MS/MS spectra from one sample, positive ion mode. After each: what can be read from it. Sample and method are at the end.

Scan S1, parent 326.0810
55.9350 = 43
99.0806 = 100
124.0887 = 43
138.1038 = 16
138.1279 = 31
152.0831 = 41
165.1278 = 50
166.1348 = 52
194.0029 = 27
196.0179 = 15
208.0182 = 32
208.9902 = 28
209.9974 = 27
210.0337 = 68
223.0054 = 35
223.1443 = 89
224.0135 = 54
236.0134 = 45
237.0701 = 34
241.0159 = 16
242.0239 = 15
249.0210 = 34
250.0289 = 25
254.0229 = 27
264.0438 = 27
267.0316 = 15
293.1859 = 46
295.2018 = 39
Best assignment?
Small ions: 99.0806 C6H11O+. RT 4.0 min.

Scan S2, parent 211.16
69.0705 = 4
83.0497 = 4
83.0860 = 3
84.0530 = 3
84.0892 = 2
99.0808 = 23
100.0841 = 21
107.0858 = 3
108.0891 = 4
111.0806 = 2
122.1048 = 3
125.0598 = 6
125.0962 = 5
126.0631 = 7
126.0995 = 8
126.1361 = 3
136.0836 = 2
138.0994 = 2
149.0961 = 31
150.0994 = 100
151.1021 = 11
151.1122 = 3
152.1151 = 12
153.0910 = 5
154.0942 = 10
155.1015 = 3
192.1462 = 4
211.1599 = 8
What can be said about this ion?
No annotation. RT 4.0 min.

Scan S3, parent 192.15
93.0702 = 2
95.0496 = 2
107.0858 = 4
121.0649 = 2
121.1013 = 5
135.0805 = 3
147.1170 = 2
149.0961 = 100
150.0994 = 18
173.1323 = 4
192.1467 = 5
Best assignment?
Small ions: 149.0961 C10H13O+. RT 4.0 min.

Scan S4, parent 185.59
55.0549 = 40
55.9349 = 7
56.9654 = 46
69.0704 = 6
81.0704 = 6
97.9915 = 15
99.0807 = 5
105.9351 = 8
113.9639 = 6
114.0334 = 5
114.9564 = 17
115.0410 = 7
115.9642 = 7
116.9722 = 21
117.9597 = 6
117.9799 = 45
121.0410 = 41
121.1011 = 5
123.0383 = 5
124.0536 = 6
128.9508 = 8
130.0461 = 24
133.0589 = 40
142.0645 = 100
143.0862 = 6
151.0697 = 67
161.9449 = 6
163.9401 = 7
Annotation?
No annotation. RT 4.0 min.

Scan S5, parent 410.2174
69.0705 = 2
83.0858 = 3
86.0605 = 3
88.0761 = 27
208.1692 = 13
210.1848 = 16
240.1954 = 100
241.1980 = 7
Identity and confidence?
Small ions: 88.0761 C4H10NO+. RT 4.1 min.

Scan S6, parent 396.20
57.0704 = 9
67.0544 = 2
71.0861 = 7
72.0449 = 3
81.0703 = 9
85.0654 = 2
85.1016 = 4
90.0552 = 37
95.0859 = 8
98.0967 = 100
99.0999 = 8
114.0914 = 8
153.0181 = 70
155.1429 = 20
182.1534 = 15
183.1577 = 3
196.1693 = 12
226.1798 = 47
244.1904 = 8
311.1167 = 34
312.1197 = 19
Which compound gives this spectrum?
Small ions: 155.1429 C10H19O+, 114.0914 C6H12NO+, 98.0967 C6H12N+, 95.0859 C7H11+, 90.0552 C3H8NO2+, 81.0703 C6H9+, 71.0861 C5H11+, 57.0704 C4H9+. RT 4.1 min.

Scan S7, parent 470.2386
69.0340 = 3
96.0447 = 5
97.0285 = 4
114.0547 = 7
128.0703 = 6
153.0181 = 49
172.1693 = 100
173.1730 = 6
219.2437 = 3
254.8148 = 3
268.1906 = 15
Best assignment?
Small ions: 172.1693 C10H22NO+, 128.0703 C6H10NO2+, 114.0547 C5H8NO2+, 96.0447 C5H6NO+. RT 4.2 min.

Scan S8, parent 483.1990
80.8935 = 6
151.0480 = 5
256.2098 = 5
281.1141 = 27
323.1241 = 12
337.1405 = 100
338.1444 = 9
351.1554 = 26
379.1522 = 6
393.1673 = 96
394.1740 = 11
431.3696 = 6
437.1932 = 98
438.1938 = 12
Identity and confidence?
Unassigned. RT 4.2 min.

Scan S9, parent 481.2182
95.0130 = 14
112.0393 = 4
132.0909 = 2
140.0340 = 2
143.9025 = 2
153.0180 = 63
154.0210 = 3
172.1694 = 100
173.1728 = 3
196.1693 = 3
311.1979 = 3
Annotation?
Small ions: 172.1694 C10H22NO+, 95.0130 C5H3O2+. RT 4.3 min.

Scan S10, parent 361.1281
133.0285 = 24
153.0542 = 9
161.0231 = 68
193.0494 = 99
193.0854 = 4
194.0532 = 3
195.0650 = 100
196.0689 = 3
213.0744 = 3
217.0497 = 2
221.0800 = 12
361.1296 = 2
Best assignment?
No annotation. RT 4.5 min.

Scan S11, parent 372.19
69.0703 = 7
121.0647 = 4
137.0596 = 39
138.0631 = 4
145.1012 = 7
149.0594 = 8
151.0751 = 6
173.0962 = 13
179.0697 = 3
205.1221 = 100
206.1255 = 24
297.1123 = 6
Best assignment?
Best ion formula, uncertain: C22H27O5+. The selected precursor is its M+1 isotope peak. RT 4.8 min.

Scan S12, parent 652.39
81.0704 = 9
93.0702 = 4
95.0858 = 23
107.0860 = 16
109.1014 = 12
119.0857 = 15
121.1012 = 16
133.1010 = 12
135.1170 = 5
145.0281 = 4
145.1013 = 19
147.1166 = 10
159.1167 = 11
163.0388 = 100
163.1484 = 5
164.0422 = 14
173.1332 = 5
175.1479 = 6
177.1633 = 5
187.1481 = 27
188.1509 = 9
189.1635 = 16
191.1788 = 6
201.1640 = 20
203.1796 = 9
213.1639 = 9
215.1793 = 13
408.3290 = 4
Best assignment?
Small ions: 159.1167 C12H15+, 147.1166 C11H15+, 145.1013 C11H13+, 135.1170 C10H15+, 133.1010 C10H13+, 119.0857 C9H11+, 109.1014 C8H13+, 107.0860 C8H11+, 95.0858 C7H11+, 81.0704 C6H9+. RT 5.3 min.

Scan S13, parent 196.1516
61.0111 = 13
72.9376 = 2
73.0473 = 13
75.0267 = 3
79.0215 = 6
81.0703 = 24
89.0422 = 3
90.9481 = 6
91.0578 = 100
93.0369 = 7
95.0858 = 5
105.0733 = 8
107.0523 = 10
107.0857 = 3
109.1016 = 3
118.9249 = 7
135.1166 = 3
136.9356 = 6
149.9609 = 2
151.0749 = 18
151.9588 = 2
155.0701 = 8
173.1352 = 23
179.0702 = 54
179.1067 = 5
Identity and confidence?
Not annotated. RT 5.3 min.

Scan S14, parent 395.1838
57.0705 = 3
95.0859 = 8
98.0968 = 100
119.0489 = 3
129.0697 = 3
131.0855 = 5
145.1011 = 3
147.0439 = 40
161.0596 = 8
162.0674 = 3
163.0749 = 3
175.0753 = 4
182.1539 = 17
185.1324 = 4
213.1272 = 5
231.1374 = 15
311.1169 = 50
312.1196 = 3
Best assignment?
Small ions: 131.0855 C10H11+, 98.0968 C6H12N+, 95.0859 C7H11+. RT 5.4 min.

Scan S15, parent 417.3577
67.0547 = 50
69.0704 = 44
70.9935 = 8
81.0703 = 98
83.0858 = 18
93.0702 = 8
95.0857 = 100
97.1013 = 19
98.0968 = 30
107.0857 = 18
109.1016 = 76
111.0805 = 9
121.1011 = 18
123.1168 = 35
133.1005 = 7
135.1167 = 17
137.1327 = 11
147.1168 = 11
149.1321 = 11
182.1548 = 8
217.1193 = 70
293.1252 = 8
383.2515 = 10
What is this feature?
Small ions: 147.1168 C11H15+, 137.1327 C10H17+, 135.1167 C10H15+, 123.1168 C9H15+, 111.0805 C7H11O+, 109.1016 C8H13+, 107.0857 C8H11+, 98.0968 C6H12N+, 97.1013 C7H13+, 95.0857 C7H11+, 93.0702 C7H9+, 83.0858 C6H11+, 81.0703 C6H9+, 69.0704 C5H9+, 67.0547 C5H7+. RT 5.4 min.

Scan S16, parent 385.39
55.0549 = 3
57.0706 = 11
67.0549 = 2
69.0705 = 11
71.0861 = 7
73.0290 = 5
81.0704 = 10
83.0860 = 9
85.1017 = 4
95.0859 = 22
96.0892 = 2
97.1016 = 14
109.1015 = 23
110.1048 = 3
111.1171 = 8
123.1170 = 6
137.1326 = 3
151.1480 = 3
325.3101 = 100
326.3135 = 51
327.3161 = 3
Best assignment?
Small ions: 123.1170 C9H15+, 111.1171 C8H15+, 109.1015 C8H13+, 97.1016 C7H13+, 95.0859 C7H11+, 83.0860 C6H11+, 81.0704 C6H9+, 73.0290 C3H5O2+, 71.0861 C5H11+, 69.0705 C5H9+. RT 6.4 min.

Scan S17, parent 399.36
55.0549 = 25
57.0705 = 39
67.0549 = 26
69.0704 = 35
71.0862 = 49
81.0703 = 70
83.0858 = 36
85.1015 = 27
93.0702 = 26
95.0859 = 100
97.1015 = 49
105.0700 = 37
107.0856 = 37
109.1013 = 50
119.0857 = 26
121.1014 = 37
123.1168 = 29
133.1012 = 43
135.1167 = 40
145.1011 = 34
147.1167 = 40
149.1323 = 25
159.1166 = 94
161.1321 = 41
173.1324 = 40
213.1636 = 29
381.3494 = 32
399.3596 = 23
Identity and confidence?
Small ions: 173.1324 C13H17+, 161.1321 C12H17+, 159.1166 C12H15+, 149.1323 C11H17+, 147.1167 C11H15+, 145.1011 C11H13+, 135.1167 C10H15+, 133.1012 C10H13+, 123.1168 C9H15+, 119.0857 C9H11+, 109.1013 C8H13+, 107.0856 C8H11+, 105.0700 C8H9+, 97.1015 C7H13+, 95.0859 C7H11+, 93.0702 C7H9+, 85.1015 C6H13+, 83.0858 C6H11+, 81.0703 C6H9+, 69.0704 C5H9+, 57.0705 C4H9+. RT 7.1 min.

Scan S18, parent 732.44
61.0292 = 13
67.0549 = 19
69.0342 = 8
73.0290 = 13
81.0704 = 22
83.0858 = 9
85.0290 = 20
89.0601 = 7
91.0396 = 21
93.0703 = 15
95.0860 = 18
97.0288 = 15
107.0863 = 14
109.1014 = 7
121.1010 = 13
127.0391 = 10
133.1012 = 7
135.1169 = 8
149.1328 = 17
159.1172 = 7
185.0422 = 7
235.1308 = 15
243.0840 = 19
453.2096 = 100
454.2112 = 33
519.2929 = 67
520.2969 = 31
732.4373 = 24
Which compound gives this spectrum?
Best ion formula, uncertain: C39H64NaO11+. The selected precursor is its M+1 isotope peak. RT 7.3 min.

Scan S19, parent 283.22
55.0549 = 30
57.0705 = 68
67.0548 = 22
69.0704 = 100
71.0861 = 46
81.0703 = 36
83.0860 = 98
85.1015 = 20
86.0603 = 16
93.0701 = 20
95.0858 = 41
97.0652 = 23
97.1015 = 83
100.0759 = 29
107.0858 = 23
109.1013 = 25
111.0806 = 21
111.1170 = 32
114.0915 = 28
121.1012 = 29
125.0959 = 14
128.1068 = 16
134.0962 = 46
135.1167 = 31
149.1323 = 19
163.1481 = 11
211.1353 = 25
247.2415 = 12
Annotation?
Small ions: 163.1481 C12H19+, 149.1323 C11H17+, 135.1167 C10H15+, 111.1170 C8H15+, 109.1013 C8H13+, 107.0858 C8H11+, 97.1015 C7H13+, 95.0858 C7H11+, 93.0701 C7H9+, 85.1015 C6H13+, 83.0860 C6H11+, 81.0703 C6H9+, 71.0861 C5H11+, 69.0704 C5H9+, 67.0548 C5H7+. RT 7.5 min.

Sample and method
Organism or sample type: Euphorbiaceae
Mass spectrometer: Q-Exactive Plus
Preparation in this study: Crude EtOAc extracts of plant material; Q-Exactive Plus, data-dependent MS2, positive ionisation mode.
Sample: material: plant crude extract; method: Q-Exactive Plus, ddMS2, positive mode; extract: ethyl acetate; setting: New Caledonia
Study: New Caledonian Euphorbiaceae part1
